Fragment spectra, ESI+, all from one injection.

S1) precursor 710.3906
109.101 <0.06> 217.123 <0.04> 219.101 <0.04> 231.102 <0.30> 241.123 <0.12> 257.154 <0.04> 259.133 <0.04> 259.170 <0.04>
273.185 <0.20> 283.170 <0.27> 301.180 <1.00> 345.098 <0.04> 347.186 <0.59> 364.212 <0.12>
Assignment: Fragments with one fitting formula: 109.101 C8H13+. Formula candidates: C40H56NO10+, score 0.28.

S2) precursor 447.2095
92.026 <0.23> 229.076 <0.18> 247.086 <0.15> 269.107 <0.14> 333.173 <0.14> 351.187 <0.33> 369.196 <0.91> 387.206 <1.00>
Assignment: Formula candidates: C27H31N2O2S+, score 0.41.

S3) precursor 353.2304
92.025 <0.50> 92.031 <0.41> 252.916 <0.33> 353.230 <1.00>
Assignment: Best ion formula, uncertain: C18H34NaO5+. Another ion of the same compound would help confirm this.

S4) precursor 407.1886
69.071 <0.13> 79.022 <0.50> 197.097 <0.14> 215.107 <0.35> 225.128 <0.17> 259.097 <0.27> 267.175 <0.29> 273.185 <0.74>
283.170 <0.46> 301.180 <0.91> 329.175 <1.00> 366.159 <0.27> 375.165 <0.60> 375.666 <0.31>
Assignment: Formula candidates: C22H31O5S+, score 0.16.

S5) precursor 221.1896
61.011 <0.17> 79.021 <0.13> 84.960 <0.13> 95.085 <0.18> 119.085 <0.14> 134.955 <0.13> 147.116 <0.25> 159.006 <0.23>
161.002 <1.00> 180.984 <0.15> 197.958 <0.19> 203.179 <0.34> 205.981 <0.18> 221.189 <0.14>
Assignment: Ion C15H25O+, likely [M+H]+ of C15H24O; structure open.

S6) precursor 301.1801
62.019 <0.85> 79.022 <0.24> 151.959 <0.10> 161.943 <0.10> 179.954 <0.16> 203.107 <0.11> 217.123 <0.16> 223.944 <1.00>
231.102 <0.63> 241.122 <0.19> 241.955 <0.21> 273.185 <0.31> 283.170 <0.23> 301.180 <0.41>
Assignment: Composition C19H25O3+; not identified further. This scan alone may not settle the call. Much of the strong signal is not assigned to this ion.

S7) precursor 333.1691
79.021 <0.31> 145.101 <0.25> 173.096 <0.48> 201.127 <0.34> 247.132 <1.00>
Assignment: Ion C19H25O5+, likely [M+H]+ of C19H24O5; structure open. Confidence 0.89.
Chance of each structure for C19H24O5 [M+H]+: Arnicolide D, C=C(C)C(=O)OC1C2C(CC(C)C3C=CC(=O)C31C)OC(=O)C2C, p=0.44 | none of these, p=0.56
Peak formulas, by exact mass: 145.101 C11H13+ | 173.096 C12H13O+ | 201.127 C14H17O+ | 247.132 C15H19O3+ (loss of C4H6O2)

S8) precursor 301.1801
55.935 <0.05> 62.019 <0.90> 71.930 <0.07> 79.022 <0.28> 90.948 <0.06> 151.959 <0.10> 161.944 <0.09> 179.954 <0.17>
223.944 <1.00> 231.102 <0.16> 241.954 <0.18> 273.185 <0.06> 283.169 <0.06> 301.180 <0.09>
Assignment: Composition C19H25O3+; not identified further. This scan alone may not settle the call. Much of the strong signal is not assigned to this ion.

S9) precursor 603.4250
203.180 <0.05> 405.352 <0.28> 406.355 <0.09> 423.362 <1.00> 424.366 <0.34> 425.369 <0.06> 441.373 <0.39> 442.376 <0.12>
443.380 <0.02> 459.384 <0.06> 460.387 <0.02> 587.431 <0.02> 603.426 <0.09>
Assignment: Best ion formula, uncertain: C36H59O7+. Confidence 0.78.
Peak formulas, by exact mass: 203.180 C15H23+ | 405.352 C30H45+ | 423.362 C30H47O+ | 441.373 C30H49O2+ | 459.384 C30H51O3+ | 603.426 precursor

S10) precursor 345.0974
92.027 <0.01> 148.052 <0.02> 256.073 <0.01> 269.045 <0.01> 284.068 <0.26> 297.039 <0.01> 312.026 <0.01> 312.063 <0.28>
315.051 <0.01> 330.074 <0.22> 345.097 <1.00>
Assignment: [M+H]+ of C18H16O7; probably Eupatorin, COc1ccc(-c2cc(=O)c3c(O)c(OC)c(OC)cc3o2)cc1O or a near isomer. Confidence 0.87.
Chance of each structure for C18H16O7 [M+H]+: Cirsilineol, COc1cc(-c2cc(=O)c3c(O)c(OC)c(OC)cc3o2)ccc1O, p=0.30 | Eupatorin, COc1ccc(-c2cc(=O)c3c(O)c(OC)c(OC)cc3o2)cc1O, p=0.21 | none of these, p=0.49
Peak formulas, by exact mass: 269.045 C15H9O5+ (loss of C3H8O2) | 284.068 C16H12O5+• | 297.039 C16H9O6+ (loss of C2H8O) | 312.063 C17H12O6+• | 330.074 C17H14O7+• | 345.097 precursor

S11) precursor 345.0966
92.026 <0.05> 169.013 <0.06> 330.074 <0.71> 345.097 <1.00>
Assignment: Ion C18H17O7+, likely [M+H]+ of C18H16O7; structure open. Class: Flavonoids. Confidence 0.75.
Chance of each structure for C18H16O7 [M+H]+: Eupatilin, COc1ccc(-c2cc(=O)c3c(O)c(OC)c(O)cc3o2)cc1OC, p=0.15 | Eupatorin, COc1ccc(-c2cc(=O)c3c(O)c(OC)c(OC)cc3o2)cc1O, p=0.09 | Cirsilineol, COc1cc(-c2cc(=O)c3c(O)c(OC)c(OC)cc3o2)ccc1O, p=0.08 | Pachypodol, COc1cc(O)c2c(=O)c(OC)c(-c3ccc(O)c(OC)c3)oc2c1, p=0.05 | Ayanin, COc1cc(O)c2c(=O)c(OC)c(-c3ccc(OC)c(O)c3)oc2c1, p=0.04 | none of these, p=0.59
Peak formulas, by exact mass: 169.013 C7H5O5+ | 330.074 C17H14O7+• | 345.097 precursor

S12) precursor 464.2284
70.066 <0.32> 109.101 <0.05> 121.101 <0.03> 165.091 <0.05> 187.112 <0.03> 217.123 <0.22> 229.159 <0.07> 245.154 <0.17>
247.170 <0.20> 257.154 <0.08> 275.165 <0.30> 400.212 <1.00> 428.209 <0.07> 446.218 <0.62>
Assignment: Ion C24H34NO8+, likely [M+H]+ of C24H33NO8; structure open. Confidence 0.87.
Peak formulas, by exact mass: 70.066 C4H8N+ | 109.101 C8H13+ | 165.091 C10H13O2+ | 217.123 C14H17O2+ | 229.159 C16H21O+ | 245.154 C16H21O2+ | 247.170 C16H23O2+ | 257.154 C17H21O2+ | 275.165 C17H23O3+ | 400.212 C23H30NO5+ (loss of CH2O2 + H2O) | 446.218 C24H32NO7+ (loss of H2O)

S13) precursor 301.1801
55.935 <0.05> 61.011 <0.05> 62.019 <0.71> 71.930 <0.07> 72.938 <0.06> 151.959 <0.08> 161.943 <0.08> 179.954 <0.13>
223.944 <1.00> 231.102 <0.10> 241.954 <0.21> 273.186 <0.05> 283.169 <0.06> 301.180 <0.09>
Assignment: Composition C19H25O3+; not identified further. This scan alone may not settle the call. Much of the strong signal is not assigned to this ion.

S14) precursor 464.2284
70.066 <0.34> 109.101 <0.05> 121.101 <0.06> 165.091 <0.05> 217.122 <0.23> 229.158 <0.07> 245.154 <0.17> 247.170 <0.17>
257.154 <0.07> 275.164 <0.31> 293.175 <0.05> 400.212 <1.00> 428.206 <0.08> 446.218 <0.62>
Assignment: Ion C24H34NO8+, likely [M+H]+ of C24H33NO8; structure open. Confidence 0.87.
Peak formulas, by exact mass: 70.066 C4H8N+ | 109.101 C8H13+ | 121.101 C9H13+ | 165.091 C10H13O2+ | 217.122 C14H17O2+ | 229.158 C16H21O+ | 245.154 C16H21O2+ | 247.170 C16H23O2+ | 257.154 C17H21O2+ | 275.164 C17H23O3+ | 293.175 C17H25O4+ | 400.212 C23H30NO5+ (loss of CH2O2 + H2O) | 428.206 C24H30NO6+ (loss of 2 H2O) | 446.218 C24H32NO7+ (loss of H2O)

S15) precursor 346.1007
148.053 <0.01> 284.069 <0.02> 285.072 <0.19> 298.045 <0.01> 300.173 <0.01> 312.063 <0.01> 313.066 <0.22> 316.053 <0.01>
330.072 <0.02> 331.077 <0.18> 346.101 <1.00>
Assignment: Best ion formula, uncertain: C18H17O7+. What was isolated is the M+1 isotope of that ion.

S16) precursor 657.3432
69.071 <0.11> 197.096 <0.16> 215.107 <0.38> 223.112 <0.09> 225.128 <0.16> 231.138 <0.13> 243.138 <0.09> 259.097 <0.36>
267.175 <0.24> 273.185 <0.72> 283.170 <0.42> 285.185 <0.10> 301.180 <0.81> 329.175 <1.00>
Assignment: The ion at 329.175 would be the monomer if this is a proton-bound dimer. Formula candidates: C28H53N2O15+, score 0.25; C40H49O8+, score 0.09.

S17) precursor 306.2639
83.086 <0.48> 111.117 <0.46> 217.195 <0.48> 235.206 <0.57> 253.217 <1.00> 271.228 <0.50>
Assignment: [M+NH4]+ of C16H32O4; a weak lead is 8,16-dihydroxyhexadecanoic acid, O=C(O)CCCCCCC(O)CCCCCCCCO or something close to it. Class: Fatty Acyls. Confidence 0.51.
Chance of each structure for C16H32O4 [M+NH4]+: 7,16-dihydroxyhexadecanoic acid, O=C(O)CCCCCC(O)CCCCCCCCCO, p=0.05 | 10,16-dihydroxyhexadecanoic acid, O=C(O)CCCCCCCCC(O)CCCCCCO, p=0.04 | 8,16-dihydroxyhexadecanoic acid, O=C(O)CCCCCCC(O)CCCCCCCCO, p=0.03 | none of these, p=0.88
Peak formulas, by exact mass: 83.086 C6H11+ | 111.117 C8H15+ | 217.195 C16H25+ (loss of H11NO4) | 235.206 C16H27O+ (loss of H9NO3) | 253.217 C16H29O2+ (loss of 2 H2O + NH3) | 271.228 C16H31O3+ (loss of H2O + NH3)

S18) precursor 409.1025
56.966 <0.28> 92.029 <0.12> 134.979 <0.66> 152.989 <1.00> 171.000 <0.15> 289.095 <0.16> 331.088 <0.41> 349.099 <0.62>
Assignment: Formula candidates: C19H19F2N2O4S+, score 0.39.

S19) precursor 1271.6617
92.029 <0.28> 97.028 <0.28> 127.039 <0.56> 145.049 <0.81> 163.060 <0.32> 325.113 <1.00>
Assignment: Ion C60H103O28+, likely [M+H]+ of C60H102O28; structure open. Confidence 0.97.
Chance of each structure for C60H102O28 [M+H]+: 11-deoxymorgrosideV, CC(CCC(OC1OC(COC2OC(CO)C(O)C(O)C2O)C(O)C(O)C1OC1OC(CO)C(O)C(O)C1O)C(C)(C)O)C1CCC2(C)C3CC=C4C(CCC(OC5OC(COC6OC(CO)C(O)C(O)C6O)C(O)C(O)C5O)C4(C)C)C3(C)CCC12C, p=0.08 | 11-Deoxyisomogroside V, CC(CCC(OC1OC(COC2OC(CO)C(O)C(O)C2O)C(O)C(O)C1OC1OC(CO)C(O)C(O)C1O)C(C)(C)O)C1CCC2(C)C3CC=C4C(CCC(OC5OC(CO)C(OC6OC(CO)C(O)C(O)C6O)C(O)C5O)C4(C)C)C3(C)CCC12C, p=0.08 | CC(CCC(OC1OC(COC2OC(CO)C(O)C(O)C2O)C(O)C(O)C1OC1OC(CO)C(O)C(O)C1O)C(C)(C)O)C1CCC2(C)C3CC=C4C(CCC(OC5OC(CO)C(O)C(O)C5OC5OC(CO)C(O)C(O)C5O)C4(C)C)C3(C)CCC12C, p=0.06 | CC(CCC(OC1OC(COC2OC(CO)C(O)C(O)C2O)C(O)C(O)C1OC1OC(CO)C(O)C(O)C1O)C(C)(C)O)C1CCC2(C)C3CC=C4C(CCC(OC5OC(CO)C(O)C(OC6OC(CO)C(O)C(O)C6O)C5O)C4(C)C)C3(C)CCC12C, p=0.05 | CCC(CCCCC1CCC2(C)C3CC=C4C(CCC(OC5OC(COC6OC(CO)C(O)C(O)C6O)C(O)C(O)C5O)C4(C)C)C3(C)CCC12C)OC1(COC2OC(CO)C(O)C(O)C2O)CCC(OC2OC(CO)C(O)(O)C(O)(O)C2O)C(C)(O)O1, p=0.04 | none of these, p=0.69
Peak formulas, by exact mass: 97.028 C5H5O2+ | 127.039 C6H7O3+ | 145.049 C6H9O4+ | 163.060 C6H11O5+ | 325.113 C12H21O10+

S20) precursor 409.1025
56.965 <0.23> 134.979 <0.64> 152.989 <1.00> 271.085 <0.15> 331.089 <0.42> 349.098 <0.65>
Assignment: Formula candidates: C19H19F2N2O4S+, score 0.46.

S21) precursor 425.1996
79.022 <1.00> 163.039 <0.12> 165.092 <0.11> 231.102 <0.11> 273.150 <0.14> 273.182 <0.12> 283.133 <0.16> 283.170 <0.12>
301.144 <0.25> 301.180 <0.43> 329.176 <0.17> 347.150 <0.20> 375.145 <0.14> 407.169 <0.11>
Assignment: Fragments with one fitting formula: 165.092 C10H13O2+.

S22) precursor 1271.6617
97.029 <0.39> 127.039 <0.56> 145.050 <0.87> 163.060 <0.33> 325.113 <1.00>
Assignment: Ion C60H103O28+, likely [M+H]+ of C60H102O28; structure open. Confidence 0.97.
Chance of each structure for C60H102O28 [M+H]+: 11-deoxymorgrosideV, CC(CCC(OC1OC(COC2OC(CO)C(O)C(O)C2O)C(O)C(O)C1OC1OC(CO)C(O)C(O)C1O)C(C)(C)O)C1CCC2(C)C3CC=C4C(CCC(OC5OC(COC6OC(CO)C(O)C(O)C6O)C(O)C(O)C5O)C4(C)C)C3(C)CCC12C, p=0.08 | 11-Deoxyisomogroside V, CC(CCC(OC1OC(COC2OC(CO)C(O)C(O)C2O)C(O)C(O)C1OC1OC(CO)C(O)C(O)C1O)C(C)(C)O)C1CCC2(C)C3CC=C4C(CCC(OC5OC(CO)C(OC6OC(CO)C(O)C(O)C6O)C(O)C5O)C4(C)C)C3(C)CCC12C, p=0.08 | CC(CCC(OC1OC(COC2OC(CO)C(O)C(O)C2O)C(O)C(O)C1OC1OC(CO)C(O)C(O)C1O)C(C)(C)O)C1CCC2(C)C3CC=C4C(CCC(OC5OC(CO)C(O)C(O)C5OC5OC(CO)C(O)C(O)C5O)C4(C)C)C3(C)CCC12C, p=0.06 | CC(CCC(OC1OC(COC2OC(CO)C(O)C(O)C2O)C(O)C(O)C1OC1OC(CO)C(O)C(O)C1O)C(C)(C)O)C1CCC2(C)C3CC=C4C(CCC(OC5OC(CO)C(O)C(OC6OC(CO)C(O)C(O)C6O)C5O)C4(C)C)C3(C)CCC12C, p=0.05 | CCC(CCCCC1CCC2(C)C3CC=C4C(CCC(OC5OC(COC6OC(CO)C(O)C(O)C6O)C(O)C(O)C5O)C4(C)C)C3(C)CCC12C)OC1(COC2OC(CO)C(O)C(O)C2O)CCC(OC2OC(CO)C(O)(O)C(O)(O)C2O)C(C)(O)O1, p=0.04 | none of these, p=0.69
Peak formulas, by exact mass: 97.029 C5H5O2+ | 127.039 C6H7O3+ | 145.050 C6H9O4+ | 163.060 C6H11O5+ | 325.113 C12H21O10+

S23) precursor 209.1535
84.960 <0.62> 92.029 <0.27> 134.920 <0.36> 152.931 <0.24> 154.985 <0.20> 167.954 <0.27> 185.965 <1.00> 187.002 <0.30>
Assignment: Ion C13H21O2+, likely [M+H]+ of C13H20O2; structure open. Much of the strong signal is not assigned to this ion.

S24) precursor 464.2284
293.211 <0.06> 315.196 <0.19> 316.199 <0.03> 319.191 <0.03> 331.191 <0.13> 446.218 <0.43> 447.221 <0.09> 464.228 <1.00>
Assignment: Ion C24H34NO8+, likely [M+H]+ of C24H33NO8; structure open. This scan alone may not settle the call. Confidence 0.81.
Peak formulas, by exact mass: 293.211 C18H29O3+ | 315.196 C20H27O3+ | 319.191 C19H27O4+ | 331.191 C20H27O4+ | 446.218 C24H32NO7+ (loss of H2O) | 464.228 precursor

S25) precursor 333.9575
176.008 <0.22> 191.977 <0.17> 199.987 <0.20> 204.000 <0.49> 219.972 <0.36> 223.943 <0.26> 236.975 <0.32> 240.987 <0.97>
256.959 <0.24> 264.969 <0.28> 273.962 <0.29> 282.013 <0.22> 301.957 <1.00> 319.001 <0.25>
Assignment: Reads as inorganic or metal-containing ion. Confidence 0.80.

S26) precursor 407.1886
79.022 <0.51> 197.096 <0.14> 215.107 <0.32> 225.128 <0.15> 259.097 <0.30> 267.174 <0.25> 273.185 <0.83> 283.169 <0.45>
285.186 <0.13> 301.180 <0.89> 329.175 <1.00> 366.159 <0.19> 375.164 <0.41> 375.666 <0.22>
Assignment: Formula candidates: C22H31O5S+, score 0.17.

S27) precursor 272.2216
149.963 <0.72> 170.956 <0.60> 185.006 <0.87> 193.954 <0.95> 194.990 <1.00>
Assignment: Best ion formula, uncertain: C15H30NO3+. Much of the strong signal is not assigned to this ion.

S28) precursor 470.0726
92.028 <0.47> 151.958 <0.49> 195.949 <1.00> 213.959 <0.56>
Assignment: Reads as inorganic or metal-containing ion. Confidence 0.65.

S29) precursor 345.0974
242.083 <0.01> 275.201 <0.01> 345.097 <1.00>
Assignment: Composition C18H17O7+; not identified further. This scan alone may not settle the call.
